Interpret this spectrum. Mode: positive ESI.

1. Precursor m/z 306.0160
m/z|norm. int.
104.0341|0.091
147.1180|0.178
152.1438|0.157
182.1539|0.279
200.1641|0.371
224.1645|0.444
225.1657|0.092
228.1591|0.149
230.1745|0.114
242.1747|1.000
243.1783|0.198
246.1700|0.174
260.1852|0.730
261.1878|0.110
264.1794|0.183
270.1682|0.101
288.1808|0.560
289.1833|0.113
Fragments with one fitting formula: 104.0341 C3H6NO3+. Retention 3.4 min.

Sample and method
Source: Lecanicillium psalliotae
MS platform: Xevo TQ MS
Study design: Pure cultures of the hyperparasitic fungus Lecanicillium psalliotae were grown on different solid substrates (oats, brown rice, white rice, coffee) to compare their metabolite profiles. Runs include blanks and a pooled QC.
Sample metadata: strain: H35; medium: brown rice
Study: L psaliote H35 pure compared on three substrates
